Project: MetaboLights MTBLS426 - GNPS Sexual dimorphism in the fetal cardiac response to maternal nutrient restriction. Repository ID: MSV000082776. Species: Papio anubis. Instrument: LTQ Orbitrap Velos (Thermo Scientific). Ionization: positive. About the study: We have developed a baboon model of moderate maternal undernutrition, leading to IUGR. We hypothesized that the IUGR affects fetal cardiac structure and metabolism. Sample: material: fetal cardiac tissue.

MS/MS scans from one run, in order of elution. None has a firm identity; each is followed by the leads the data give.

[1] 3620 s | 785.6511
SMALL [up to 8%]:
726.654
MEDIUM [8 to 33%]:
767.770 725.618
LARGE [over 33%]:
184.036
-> Probably SM 40:2;O2, C45H89N2O6P, as [M+H]+. Estimated probability 0.85.
Annotated peaks: m/z 184.036 C4H11NO5P+; m/z 725.618 C44H86O5P+; m/z 726.654 C44H89NO4P+

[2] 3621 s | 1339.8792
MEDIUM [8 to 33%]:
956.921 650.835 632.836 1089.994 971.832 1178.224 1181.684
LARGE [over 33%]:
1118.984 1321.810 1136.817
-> Ion formula probably C68H127N2O23+. This ion alone may not settle the call. Much of the strong signal is not assigned to this ion.

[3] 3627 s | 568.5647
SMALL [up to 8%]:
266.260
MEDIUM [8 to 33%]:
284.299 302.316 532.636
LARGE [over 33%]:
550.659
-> The ion is C36H74NO3+. A better scan would help confirm this. Much of the strong signal is not assigned to this ion.

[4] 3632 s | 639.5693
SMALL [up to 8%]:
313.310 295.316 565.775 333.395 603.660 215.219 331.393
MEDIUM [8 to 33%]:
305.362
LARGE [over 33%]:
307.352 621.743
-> Ion formula probably C43H75O3+. A better scan would help confirm this. Much of the strong signal is not assigned to this ion.

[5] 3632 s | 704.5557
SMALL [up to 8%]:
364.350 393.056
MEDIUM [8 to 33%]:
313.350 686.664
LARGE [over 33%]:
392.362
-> The ion is C39H79NO7P+. A better scan would help confirm this.

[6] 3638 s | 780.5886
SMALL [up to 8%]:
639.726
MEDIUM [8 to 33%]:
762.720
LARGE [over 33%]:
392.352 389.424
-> Probably PE 40:3, C45H84NO8P, as [M+H-H2O]+. Estimated probability 0.81.
Annotated peaks: m/z 392.352 C25H46NO2+

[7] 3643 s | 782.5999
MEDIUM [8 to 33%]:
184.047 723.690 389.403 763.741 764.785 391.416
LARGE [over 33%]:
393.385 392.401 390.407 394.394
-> Ion formula probably C45H85NO7P+. A better scan would help confirm this. Much of the strong signal is not assigned to this ion.

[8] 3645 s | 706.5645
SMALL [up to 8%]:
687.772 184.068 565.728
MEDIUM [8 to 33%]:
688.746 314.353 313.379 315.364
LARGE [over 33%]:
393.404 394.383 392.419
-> Ion formula probably C39H79NO7P+. The selected precursor is its M+2 isotope peak.

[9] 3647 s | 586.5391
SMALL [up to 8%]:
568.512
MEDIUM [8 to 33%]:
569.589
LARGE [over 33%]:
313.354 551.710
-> Ion formula probably C35H72NO5+. A better scan would help confirm this. Much of the strong signal is not assigned to this ion.

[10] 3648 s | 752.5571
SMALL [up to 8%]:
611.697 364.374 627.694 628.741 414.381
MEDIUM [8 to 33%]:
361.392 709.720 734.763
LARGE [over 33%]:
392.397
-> Ion formula probably C43H79NO7P+. A better scan would help confirm this. Much of the strong signal is not assigned to this ion.

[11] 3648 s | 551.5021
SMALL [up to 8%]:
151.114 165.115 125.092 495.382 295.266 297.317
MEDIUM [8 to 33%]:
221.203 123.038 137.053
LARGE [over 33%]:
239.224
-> The ion is C35H67O4+. A better scan would help confirm this. Much of the strong signal is not assigned to this ion.

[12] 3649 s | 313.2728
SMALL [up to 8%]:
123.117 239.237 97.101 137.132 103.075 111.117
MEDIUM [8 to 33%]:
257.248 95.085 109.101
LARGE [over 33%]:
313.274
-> Probably MG 16:0, C19H38O4, as [M+H-H2O]+. Estimated probability 0.74.
Annotated peaks: m/z 95.085 C7H11+; m/z 97.101 C7H13+; m/z 103.075 C5H11O2+; m/z 109.101 C8H13+; m/z 111.117 C8H15+; m/z 123.117 C9H15+; m/z 137.132 C10H17+; m/z 239.237 C16H31O+; m/z 257.248 C16H33O2+; m/z 313.274 precursor

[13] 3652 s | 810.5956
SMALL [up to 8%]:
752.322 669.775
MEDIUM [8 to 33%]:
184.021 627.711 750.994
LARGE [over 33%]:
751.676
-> Ion formula probably C46H85NO8P+. A better scan would help confirm this. Much of the strong signal is not assigned to this ion.

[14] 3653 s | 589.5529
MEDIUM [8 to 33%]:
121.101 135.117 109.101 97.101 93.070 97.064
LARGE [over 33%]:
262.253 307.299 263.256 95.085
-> C39H73O3+; most likely C39H72O3 as [M+H]+. No structure assigned. Estimated probability 0.94.
Annotated peaks: m/z 93.070 C7H9+; m/z 95.085 C7H11+; m/z 97.064 C6H9O+; m/z 97.101 C7H13+; m/z 109.101 C8H13+; m/z 121.101 C9H13+; m/z 135.117 C10H15+; m/z 307.299 C21H39O+
Possible structures for C39H72O3 [M+H]+ (probability): 10% CCCCCCCCC=CCCCCCCCC(=O)CCCOC(=O)CCCCCCCC=CCCCCCCCC (in silico); 3% CCCCCCCCC=CCCCCCCCC(=O)CC(C)OC(=O)CCCCCCCC=CCCCCCCCC (in silico); 87% something else

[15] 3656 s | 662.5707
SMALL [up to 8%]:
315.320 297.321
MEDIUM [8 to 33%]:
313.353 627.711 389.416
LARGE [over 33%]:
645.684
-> The ion is C41H76NO5+. A better scan would help confirm this. Much of the strong signal is not assigned to this ion.
